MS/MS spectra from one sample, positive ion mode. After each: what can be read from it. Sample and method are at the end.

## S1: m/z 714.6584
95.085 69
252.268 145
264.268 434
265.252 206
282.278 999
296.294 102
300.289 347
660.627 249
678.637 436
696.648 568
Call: A weak lead: Cer 43:0;O5, C43H87NO6, [M+H]+. (p = 0.59). Observed at 1480 s.
Peak assignments: 95.085 C7H11+ | 252.268 C17H34N+ | 264.268 C18H34N+ | 265.252 C18H33O+ | 282.278 C18H36NO+ | 296.294 C19H38NO+ | 300.289 C18H38NO2+ | 660.627 C43H82NO3+ loss of 3 H2O | 678.637 C43H84NO4+ loss of 2 H2O | 696.648 C43H86NO5+ loss of H2O

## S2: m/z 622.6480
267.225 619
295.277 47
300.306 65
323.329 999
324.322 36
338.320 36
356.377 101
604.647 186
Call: Best ion formula, uncertain: C41H84NO2+. A better scan would help confirm this. (p = 0.84). Observed at 1481 s.
Peak assignments: 323.329 C22H43O+

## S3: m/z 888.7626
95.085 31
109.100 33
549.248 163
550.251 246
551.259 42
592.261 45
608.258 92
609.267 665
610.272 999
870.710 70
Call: Best ion formula, uncertain: C55H102NO7+. Some main peaks are unassigned, so the spectrum may be mixed. Observed at 1484 s.

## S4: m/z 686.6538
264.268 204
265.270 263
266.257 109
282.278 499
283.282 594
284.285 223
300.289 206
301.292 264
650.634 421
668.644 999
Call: Best ion formula, uncertain: C42H86NO5+. The selected precursor is its M+2 isotope peak. Observed at 1485 s.

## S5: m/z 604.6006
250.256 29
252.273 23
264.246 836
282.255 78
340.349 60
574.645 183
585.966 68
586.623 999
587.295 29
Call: The ion is C40H78NO2+. A better scan would help confirm this. Some main peaks are unassigned, so the spectrum may be mixed. Observed at 1487 s.

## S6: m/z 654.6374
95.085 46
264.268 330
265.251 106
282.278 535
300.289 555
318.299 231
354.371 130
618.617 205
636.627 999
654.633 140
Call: Probably Cer 41:0;O3, C41H83NO4, as [M+H]+. (p = 0.78). Observed at 1488 s.
Peak assignments: 95.085 C7H11+ | 264.268 C18H34N+ | 265.251 C18H33O+ | 282.278 C18H36NO+ | 300.289 C18H38NO2+ | 318.299 C18H40NO3+ | 354.371 C23H48NO+ | 618.617 C41H80NO2+ loss of 2 H2O | 636.627 C41H82NO3+ loss of H2O | 654.633 C41H84NO4+ (precursor)

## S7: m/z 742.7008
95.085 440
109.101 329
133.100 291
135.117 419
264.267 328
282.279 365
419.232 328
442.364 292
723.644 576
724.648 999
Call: Fragments with one fitting formula: 135.117 C10H15+, 109.101 C8H13+. No formula scored well. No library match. Observed at 1489 s.

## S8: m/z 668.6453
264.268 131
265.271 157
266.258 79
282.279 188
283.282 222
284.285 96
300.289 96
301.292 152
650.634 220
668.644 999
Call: Best ion formula, uncertain: C42H84NO4+. The selected precursor is its M+2 isotope peak. Observed at 1489 s.

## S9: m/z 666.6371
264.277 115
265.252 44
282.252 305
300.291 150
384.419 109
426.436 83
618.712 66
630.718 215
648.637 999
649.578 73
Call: Best ion formula, uncertain: C42H84NO4+. Some main peaks are unassigned, so the spectrum may be mixed. Observed at 1491 s.

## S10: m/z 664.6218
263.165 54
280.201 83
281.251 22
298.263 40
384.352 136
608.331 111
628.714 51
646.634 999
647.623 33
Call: The ion is C42H82NO4+. A better scan would help confirm this. Some main peaks are unassigned, so the spectrum may be mixed. Observed at 1491 s.

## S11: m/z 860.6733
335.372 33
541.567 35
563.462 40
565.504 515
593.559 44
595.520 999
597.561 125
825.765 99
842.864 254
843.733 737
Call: Best ion formula, uncertain: C55H90NO6+. (p = 0.57). Observed at 1493 s.
Peak assignments: 595.520 C44H67+ | 597.561 C41H73O2+

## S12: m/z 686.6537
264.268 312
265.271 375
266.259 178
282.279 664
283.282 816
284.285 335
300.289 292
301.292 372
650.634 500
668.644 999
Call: Best ion formula, uncertain: C42H86NO5+. The selected precursor is its M+2 isotope peak. Observed at 1495 s.

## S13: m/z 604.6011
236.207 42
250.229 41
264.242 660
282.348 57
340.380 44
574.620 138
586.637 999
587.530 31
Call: Reads as inorganic or metal-containing ion. (p = 0.80). Observed at 1497 s.

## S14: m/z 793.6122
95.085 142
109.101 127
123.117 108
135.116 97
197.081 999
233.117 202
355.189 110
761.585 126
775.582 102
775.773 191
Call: Mass differences fit CH4O to 761.585. Fragments with one fitting formula: 135.116 C10H15+, 123.117 C9H15+, 109.101 C8H13+, 95.085 C7H11+. No formula scored well. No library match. Observed at 1498 s.

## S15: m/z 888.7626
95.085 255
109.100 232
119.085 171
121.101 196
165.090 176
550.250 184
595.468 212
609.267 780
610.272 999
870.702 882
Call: Fragments with one fitting formula: 121.101 C9H13+, 119.085 C9H11+, 109.100 C8H13+, 95.085 C7H11+. No formula scored well. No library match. Observed at 1498 s.

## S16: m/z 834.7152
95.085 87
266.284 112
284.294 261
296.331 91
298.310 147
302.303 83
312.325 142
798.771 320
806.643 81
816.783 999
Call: Fragments with one fitting formula: 95.085 C7H11+. No formula scored well. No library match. Observed at 1499 s.

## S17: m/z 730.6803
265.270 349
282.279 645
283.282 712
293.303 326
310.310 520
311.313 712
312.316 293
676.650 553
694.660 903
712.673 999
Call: Best ion formula, uncertain: C44H90NO6+. The selected precursor is its M+2 isotope peak. Observed at 1499 s.

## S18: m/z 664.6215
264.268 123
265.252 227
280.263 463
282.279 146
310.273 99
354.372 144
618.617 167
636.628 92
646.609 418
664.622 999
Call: Probably Cer 42:2;O3, C42H81NO4, as [M+H]+. (p = 0.86). Observed at 1500 s.
Peak assignments: 264.268 C18H34N+ | 265.252 C18H33O+ | 280.263 C18H34NO+ | 282.279 C18H36NO+ | 310.273 C19H36NO2+ | 354.372 C23H48NO+ | 618.617 C41H80NO2+ loss of CH2O2 | 636.628 C41H82NO3+ loss of CO | 646.609 C42H80NO3+ loss of H2O | 664.622 C42H82NO4+ (precursor)

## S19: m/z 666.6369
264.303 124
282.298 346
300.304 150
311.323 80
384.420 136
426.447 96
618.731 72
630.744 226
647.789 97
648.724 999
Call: Best ion formula, uncertain: C42H84NO4+. A better scan would help confirm this. Some main peaks are unassigned, so the spectrum may be mixed. Observed at 1501 s.

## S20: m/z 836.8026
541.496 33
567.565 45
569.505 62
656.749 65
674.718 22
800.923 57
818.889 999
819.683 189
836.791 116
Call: The ion is C53H106NO5+. A better scan would help confirm this. Some main peaks are unassigned, so the spectrum may be mixed. Observed at 1501 s.

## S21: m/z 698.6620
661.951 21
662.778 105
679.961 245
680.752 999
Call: Best ion formula, uncertain: C43H88NO5+. A better scan would help confirm this. Some main peaks are unassigned, so the spectrum may be mixed. Observed at 1503 s.

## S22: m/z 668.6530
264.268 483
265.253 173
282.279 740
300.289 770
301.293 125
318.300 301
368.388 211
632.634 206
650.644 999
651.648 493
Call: Probably Cer 42:0;O3, C42H85NO4, as [M+H]+. (p = 0.77). Observed at 1504 s.
Peak assignments: 264.268 C18H34N+ | 282.279 C18H36NO+ | 300.289 C18H38NO2+ | 318.300 C18H40NO3+ | 368.388 C24H50NO+ | 632.634 C42H82NO2+ loss of 2 H2O | 650.644 C42H84NO3+ loss of H2O

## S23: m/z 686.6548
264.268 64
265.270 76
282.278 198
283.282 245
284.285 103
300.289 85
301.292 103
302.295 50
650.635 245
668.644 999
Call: Best ion formula, uncertain: C42H86NO5+. The selected precursor is its M+2 isotope peak. Observed at 1505 s.

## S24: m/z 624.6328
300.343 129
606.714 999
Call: Reads as inorganic or metal-containing ion. (p = 0.65). Observed at 1506 s.

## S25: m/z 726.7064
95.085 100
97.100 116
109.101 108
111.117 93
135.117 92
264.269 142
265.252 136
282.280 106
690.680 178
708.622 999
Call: Fragments with one fitting formula: 111.117 C8H15+, 109.101 C8H13+, 97.100 C7H13+, 95.085 C7H11+. No formula scored well. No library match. Observed at 1508 s.

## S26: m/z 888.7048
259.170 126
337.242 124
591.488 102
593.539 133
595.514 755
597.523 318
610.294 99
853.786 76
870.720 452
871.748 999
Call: Best ion formula, uncertain: C57H94NO6+. Observed at 1509 s.

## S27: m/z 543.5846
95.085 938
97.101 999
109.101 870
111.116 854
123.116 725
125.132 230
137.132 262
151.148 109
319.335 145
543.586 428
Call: Best ion formula, uncertain: C39H75+. (p = 0.82). Observed at 1510 s.
Peak assignments: 95.085 C7H11+ | 97.101 C7H13+ | 109.101 C8H13+ | 111.116 C8H15+ | 123.116 C9H15+ | 125.132 C9H17+ | 137.132 C10H17+ | 151.148 C11H19+ | 319.335 C23H43+ | 543.586 C39H75+ (precursor)

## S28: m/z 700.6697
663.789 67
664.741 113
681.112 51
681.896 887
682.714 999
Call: The ion is C43H88NO5+. The selected precursor is its M+2 isotope peak. Observed at 1510 s.

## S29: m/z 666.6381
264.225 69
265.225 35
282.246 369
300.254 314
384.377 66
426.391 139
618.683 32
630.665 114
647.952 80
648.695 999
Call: Best ion formula, uncertain: C42H84NO4+. Some main peaks are unassigned, so the spectrum may be mixed. Observed at 1512 s.

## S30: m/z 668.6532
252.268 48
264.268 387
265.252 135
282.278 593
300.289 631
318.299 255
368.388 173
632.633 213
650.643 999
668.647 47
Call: Probably Cer 42:0;O3, C42H85NO4, as [M+H]+. (p = 0.72). Observed at 1513 s.
Peak assignments: 252.268 C17H34N+ | 264.268 C18H34N+ | 265.252 C18H33O+ | 282.278 C18H36NO+ | 300.289 C18H38NO2+ | 318.299 C18H40NO3+ | 368.388 C24H50NO+ | 632.633 C42H82NO2+ loss of 2 H2O | 650.643 C42H84NO3+ loss of H2O | 668.647 C42H86NO4+ (precursor)

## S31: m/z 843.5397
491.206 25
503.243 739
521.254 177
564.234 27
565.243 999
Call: Best ion formula, uncertain: C53H71N4O5+. (p = 0.54). Observed at 1514 s.
Peak assignments: 503.243 C32H31N4O2+ | 521.254 C32H33N4O3+ | 565.243 C33H33N4O5+

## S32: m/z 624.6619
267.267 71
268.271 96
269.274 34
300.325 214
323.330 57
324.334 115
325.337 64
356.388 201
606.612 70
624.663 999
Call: Best ion formula, uncertain: C41H86NO2+. A better scan would help confirm this. (p = 0.78). Observed at 1516 s.
Peak assignments: 267.267 C18H35O+ | 300.325 C19H42NO+ | 323.330 C22H43O+ | 356.388 C23H50NO+ | 624.663 C41H86NO2+ (precursor)

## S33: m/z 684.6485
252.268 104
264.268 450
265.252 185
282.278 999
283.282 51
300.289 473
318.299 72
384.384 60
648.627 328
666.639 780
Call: A weak lead: Cer 42:0;O4, C42H85NO5, [M+H]+. (p = 0.52). Observed at 1516 s.
Peak assignments: 252.268 C17H34N+ | 264.268 C18H34N+ | 265.252 C18H33O+ | 282.278 C18H36NO+ | 300.289 C18H38NO2+ | 318.299 C18H40NO3+ | 384.384 C24H50NO2+ | 648.627 C42H82NO3+ loss of 2 H2O | 666.639 C42H84NO4+ loss of H2O

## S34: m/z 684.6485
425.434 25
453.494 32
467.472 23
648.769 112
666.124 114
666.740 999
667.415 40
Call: Best ion formula, uncertain: C42H86NO5+. Some main peaks are unassigned, so the spectrum may be mixed. Observed at 1516 s.

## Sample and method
Source given for the study: soil microbial community
MS platform: LTQ Orbitrap Velos Pro
Material: arid grassland soil
Time: 90 min after wet-up
Treatment: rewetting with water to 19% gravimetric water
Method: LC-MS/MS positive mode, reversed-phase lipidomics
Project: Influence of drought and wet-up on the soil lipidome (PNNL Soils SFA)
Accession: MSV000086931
